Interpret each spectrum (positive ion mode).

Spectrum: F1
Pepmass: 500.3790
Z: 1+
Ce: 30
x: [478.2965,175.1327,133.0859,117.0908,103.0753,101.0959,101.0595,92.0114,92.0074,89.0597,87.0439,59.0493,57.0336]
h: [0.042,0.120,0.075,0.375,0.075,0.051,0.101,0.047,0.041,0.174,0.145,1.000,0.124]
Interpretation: [M+NH4]+ of C24H50O9, probably PPG (8), CC(O)COC(C)COC(C)COC(C)COC(C)COC(C)COC(C)COC(C)CO. Class: Organooxygen compounds. Estimated probability 0.77. Observed at 167 s.
Peak formulas, by exact mass: 57.0336 = C3H5O+; 59.0493 = C3H7O+; 87.0439 = C4H7O2+; 89.0597 = C4H9O2+; 101.0595 = C5H9O2+; 101.0959 = C6H13O+; 103.0753 = C5H11O2+; 117.0908 = C6H13O2+; 133.0859 = C6H13O3+; 175.1327 = C9H19O3+
Possible structures for C24H50O9 [M+NH4]+ (probability): PPG (8), CC(O)COC(C)COC(C)COC(C)COC(C)COC(C)COC(C)COC(C)CO (77%); not listed (23%)

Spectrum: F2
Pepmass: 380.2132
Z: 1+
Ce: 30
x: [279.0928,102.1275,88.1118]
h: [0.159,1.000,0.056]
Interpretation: Low-mass fragments fit 102.1275 C6H16N+, 88.1118 C5H14N+. Formula: undetermined. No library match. Observed at 169 s.

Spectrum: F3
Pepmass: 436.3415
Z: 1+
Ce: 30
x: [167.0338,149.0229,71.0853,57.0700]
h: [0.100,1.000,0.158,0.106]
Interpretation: Ion C26H46NO4+, likely [M+NH4]+ of C26H42O4; structure open. Class: Benzene and substituted derivatives. Estimated probability 0.92. Observed at 171 s.
Peak formulas, by exact mass: 57.0700 = C4H9+; 71.0853 = C5H11+; 149.0229 = C8H5O3+; 167.0338 = C8H7O4+
Possible structures for C26H42O4 [M+NH4]+ (probability): Dinonyl phthalate, CCCCCCCCCOC(=O)c1ccccc1C(=O)OCCCCCCCCC (11%); Octyl decyl phthalate, CCCCCCCCCCOC(=O)c1ccccc1C(=O)OCCCCCCCC (5%); 1-O-heptyl 2-O-undecyl benzene-1,2-dicarboxylate, CCCCCCCCCCCOC(=O)c1ccccc1C(=O)OCCCCCCC (4%); bis(2-ethylheptyl) benzene-1,2-dicarboxylate, CCCCCC(CC)COC(=O)c1ccccc1C(=O)OCC(CC)CCCCC (3%); not listed (77%)

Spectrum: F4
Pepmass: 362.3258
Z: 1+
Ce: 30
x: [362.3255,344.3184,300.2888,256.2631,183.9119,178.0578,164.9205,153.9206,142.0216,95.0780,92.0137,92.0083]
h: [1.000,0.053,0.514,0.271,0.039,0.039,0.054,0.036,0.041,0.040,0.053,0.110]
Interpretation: [M+H]+ of C20H43NO4; a weak lead is CCCCCCCCCCCCN(CCOCCO)CCOCCO or something close to it. This scan alone may not settle the call. Estimated probability 0.51. Observed at 171 s.
Peak formulas, by exact mass: 256.2631 = C16H34NO+; 300.2888 = C18H38NO2+ (loss of C2H6O2); 362.3255 = C20H44NO4+ (precursor)
Possible structures for C20H43NO4 [M+H]+ (probability): CCCCCCCCCCCCN(CCOCCO)CCOCCO (51%); not listed (49%)

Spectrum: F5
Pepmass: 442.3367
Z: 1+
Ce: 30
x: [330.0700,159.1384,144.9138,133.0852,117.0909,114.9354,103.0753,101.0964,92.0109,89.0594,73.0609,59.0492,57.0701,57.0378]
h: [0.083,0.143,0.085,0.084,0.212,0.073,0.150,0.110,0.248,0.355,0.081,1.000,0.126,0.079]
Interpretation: [M+NH4]+ of C21H44O8; best candidate, uncertain: PPG (7), CC(O)COC(C)COC(C)COC(C)COC(C)COC(C)COC(C)CO. This ion alone may not settle the call. Estimated probability 0.58. Observed at 174 s.
Peak formulas, by exact mass: 57.0701 = C4H9+; 59.0492 = C3H7O+; 89.0594 = C4H9O2+; 101.0964 = C6H13O+; 103.0753 = C5H11O2+; 117.0909 = C6H13O2+; 133.0852 = C6H13O3+; 159.1384 = C9H19O2+

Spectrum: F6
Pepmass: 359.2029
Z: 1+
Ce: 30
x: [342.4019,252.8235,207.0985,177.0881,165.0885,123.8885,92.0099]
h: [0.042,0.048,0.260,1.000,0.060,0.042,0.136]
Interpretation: Ion formula C14H27N6O5+; adduct and structure open. This scan alone may not settle the call. Estimated probability 0.95. Observed at 175 s.
Peak formulas, by exact mass: 165.0885 = C6H9N6+; 177.0881 = C7H9N6+
Possible structures for C14H28N6O6 [M+H-H2O]+ (probability): COCN(CO)c1nc(N(COC)COC)nc(N(COC)COC)n1 (30%); not listed (70%)

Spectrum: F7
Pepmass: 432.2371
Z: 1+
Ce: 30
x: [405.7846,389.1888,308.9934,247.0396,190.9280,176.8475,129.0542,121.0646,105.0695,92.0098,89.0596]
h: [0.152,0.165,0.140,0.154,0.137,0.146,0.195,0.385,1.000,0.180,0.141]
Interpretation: Tentative composition C24H34NO6+. Estimated probability 0.79. Observed at 176 s.
Peak formulas, by exact mass: 105.0695 = C8H9+; 121.0646 = C8H9O+; 129.0542 = C6H9O3+
Possible structures for C24H30O6 [M+NH4]+ (probability): Cc1ccc(C2OC3COC(c4ccc(C(C)C)cc4)OC3C(C(O)CO)O2)cc1 (in silico) (11%); not listed (89%)

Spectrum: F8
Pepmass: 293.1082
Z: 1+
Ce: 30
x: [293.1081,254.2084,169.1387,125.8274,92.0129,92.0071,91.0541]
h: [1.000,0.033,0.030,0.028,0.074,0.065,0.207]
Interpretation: Ion formula C19H18OP+; adduct and structure open. This scan alone may not settle the call. Observed at 177 s.

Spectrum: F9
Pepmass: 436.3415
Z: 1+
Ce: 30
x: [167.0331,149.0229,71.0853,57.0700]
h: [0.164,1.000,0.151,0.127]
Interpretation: Ion C26H46NO4+, likely [M+NH4]+ of C26H42O4; structure open. Class: Benzene and substituted derivatives. Estimated probability 0.92. Observed at 178 s.
Peak formulas, by exact mass: 57.0700 = C4H9+; 71.0853 = C5H11+; 149.0229 = C8H5O3+; 167.0331 = C8H7O4+
Possible structures for C26H42O4 [M+NH4]+ (probability): Dinonyl phthalate, CCCCCCCCCOC(=O)c1ccccc1C(=O)OCCCCCCCCC (11%); Octyl decyl phthalate, CCCCCCCCCCOC(=O)c1ccccc1C(=O)OCCCCCCCC (5%); 1-O-heptyl 2-O-undecyl benzene-1,2-dicarboxylate, CCCCCCCCCCCOC(=O)c1ccccc1C(=O)OCCCCCCC (4%); bis(2-ethylheptyl) benzene-1,2-dicarboxylate, CCCCCC(CC)COC(=O)c1ccccc1C(=O)OCC(CC)CCCCC (3%); not listed (77%)

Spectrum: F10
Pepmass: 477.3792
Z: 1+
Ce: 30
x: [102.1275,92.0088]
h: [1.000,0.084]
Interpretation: Low-mass fragments fit 102.1275 C6H16N+. Candidate ion formulas, none certain: C27H49N4O3+ (score 0.11, explains 62%). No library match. Observed at 180 s.

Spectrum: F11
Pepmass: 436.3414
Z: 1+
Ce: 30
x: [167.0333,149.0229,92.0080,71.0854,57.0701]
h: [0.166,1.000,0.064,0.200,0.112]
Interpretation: Ion C26H46NO4+, likely [M+NH4]+ of C26H42O4; structure open. Class: Benzene and substituted derivatives. Estimated probability 0.92. Observed at 185 s.
Peak formulas, by exact mass: 57.0701 = C4H9+; 71.0854 = C5H11+; 149.0229 = C8H5O3+; 167.0333 = C8H7O4+
Possible structures for C26H42O4 [M+NH4]+ (probability): Dinonyl phthalate, CCCCCCCCCOC(=O)c1ccccc1C(=O)OCCCCCCCCC (11%); Octyl decyl phthalate, CCCCCCCCCCOC(=O)c1ccccc1C(=O)OCCCCCCCC (5%); 1-O-heptyl 2-O-undecyl benzene-1,2-dicarboxylate, CCCCCCCCCCCOC(=O)c1ccccc1C(=O)OCCCCCCC (4%); bis(2-ethylheptyl) benzene-1,2-dicarboxylate, CCCCCC(CC)COC(=O)c1ccccc1C(=O)OCC(CC)CCCCC (3%); not listed (77%)

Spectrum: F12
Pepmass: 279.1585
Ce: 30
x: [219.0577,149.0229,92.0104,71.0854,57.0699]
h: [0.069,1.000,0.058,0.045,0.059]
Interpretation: [M+H]+ of C16H22O4; probably Dibutyl phthalate, CCCCOC(=O)c1ccccc1C(=O)OCCCC or a near isomer. Class: Benzene and substituted derivatives. Estimated probability 0.80. Observed at 185 s.
Peak formulas, by exact mass: 57.0699 = C4H9+; 71.0854 = C5H11+; 149.0229 = C8H5O3+
Possible structures for C16H22O4 [M+H]+ (probability): Dibutyl phthalate, CCCCOC(=O)c1ccccc1C(=O)OCCCC (80%); Diisobutyl phthalate, CC(C)COC(=O)c1ccccc1C(=O)OCC(C)C (6%); not listed (14%)

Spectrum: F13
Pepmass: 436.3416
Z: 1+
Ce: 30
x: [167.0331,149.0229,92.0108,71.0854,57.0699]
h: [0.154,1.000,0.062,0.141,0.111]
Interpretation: Ion C26H46NO4+, likely [M+NH4]+ of C26H42O4; structure open. Class: Benzene and substituted derivatives. Estimated probability 0.92. Observed at 191 s.
Peak formulas, by exact mass: 57.0699 = C4H9+; 71.0854 = C5H11+; 149.0229 = C8H5O3+; 167.0331 = C8H7O4+
Possible structures for C26H42O4 [M+NH4]+ (probability): Dinonyl phthalate, CCCCCCCCCOC(=O)c1ccccc1C(=O)OCCCCCCCCC (11%); Octyl decyl phthalate, CCCCCCCCCCOC(=O)c1ccccc1C(=O)OCCCCCCCC (5%); 1-O-heptyl 2-O-undecyl benzene-1,2-dicarboxylate, CCCCCCCCCCCOC(=O)c1ccccc1C(=O)OCCCCCCC (4%); bis(2-ethylheptyl) benzene-1,2-dicarboxylate, CCCCCC(CC)COC(=O)c1ccccc1C(=O)OCC(CC)CCCCC (3%); not listed (77%)

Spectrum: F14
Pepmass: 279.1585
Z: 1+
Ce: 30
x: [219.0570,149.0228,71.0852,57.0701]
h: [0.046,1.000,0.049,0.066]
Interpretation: [M+H]+ of C16H22O4; best candidate, uncertain: MEHP, CCCCC(CC)COC(=O)c1ccccc1C(=O)O. Estimated probability 0.65. Observed at 192 s.
Peak formulas, by exact mass: 57.0701 = C4H9+; 71.0852 = C5H11+; 149.0228 = C8H5O3+
Possible structures for C16H22O4 [M+H]+ (probability): MEHP, CCCCC(CC)COC(=O)c1ccccc1C(=O)O (65%); Octyl hydrogen phthalate, CCCCCCCCOC(=O)c1ccccc1C(=O)O (4%); not listed (31%)

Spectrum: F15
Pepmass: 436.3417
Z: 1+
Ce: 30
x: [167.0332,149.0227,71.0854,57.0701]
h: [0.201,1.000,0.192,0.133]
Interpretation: Ion C26H46NO4+, likely [M+NH4]+ of C26H42O4; structure open. Class: Benzene and substituted derivatives. Estimated probability 0.93. Observed at 197 s.
Peak formulas, by exact mass: 57.0701 = C4H9+; 71.0854 = C5H11+; 149.0227 = C8H5O3+; 167.0332 = C8H7O4+
Possible structures for C26H42O4 [M+NH4]+ (probability): Dinonyl phthalate, CCCCCCCCCOC(=O)c1ccccc1C(=O)OCCCCCCCCC (11%); Octyl decyl phthalate, CCCCCCCCCCOC(=O)c1ccccc1C(=O)OCCCCCCCC (5%); 1-O-heptyl 2-O-undecyl benzene-1,2-dicarboxylate, CCCCCCCCCCCOC(=O)c1ccccc1C(=O)OCCCCCCC (4%); bis(2-ethylheptyl) benzene-1,2-dicarboxylate, CCCCCC(CC)COC(=O)c1ccccc1C(=O)OCC(CC)CCCCC (3%); not listed (77%)

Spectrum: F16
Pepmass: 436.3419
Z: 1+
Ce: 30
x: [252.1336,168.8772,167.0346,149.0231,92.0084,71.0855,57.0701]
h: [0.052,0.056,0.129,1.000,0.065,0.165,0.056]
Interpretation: Ion C26H46NO4+, likely [M+NH4]+ of C26H42O4; structure open. Class: Benzene and substituted derivatives. Estimated probability 0.92. Observed at 204 s.
Peak formulas, by exact mass: 57.0701 = C4H9+; 71.0855 = C5H11+; 149.0231 = C8H5O3+
Possible structures for C26H42O4 [M+NH4]+ (probability): Dinonyl phthalate, CCCCCCCCCOC(=O)c1ccccc1C(=O)OCCCCCCCCC (11%); Octyl decyl phthalate, CCCCCCCCCCOC(=O)c1ccccc1C(=O)OCCCCCCCC (5%); 1-O-heptyl 2-O-undecyl benzene-1,2-dicarboxylate, CCCCCCCCCCCOC(=O)c1ccccc1C(=O)OCCCCCCC (4%); bis(2-ethylheptyl) benzene-1,2-dicarboxylate, CCCCCC(CC)COC(=O)c1ccccc1C(=O)OCC(CC)CCCCC (3%); not listed (77%)

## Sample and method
Organism or sample type: Mus musculus
Mass spectrometer: Thermo Q Exactive Orbitrap
Preparation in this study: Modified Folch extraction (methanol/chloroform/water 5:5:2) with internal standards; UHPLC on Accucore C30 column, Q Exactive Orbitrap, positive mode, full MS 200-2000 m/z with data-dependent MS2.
This injection: dose: 100 uM; treatment: branched-chain fatty acid mix (iso-FA 16:0, iso-FA 17:0, anteiso-FA 17:0); strain: 3T3-L1; time: 96 h; material: differentiated adipocytes (cultured cells); genotype: wild type
Data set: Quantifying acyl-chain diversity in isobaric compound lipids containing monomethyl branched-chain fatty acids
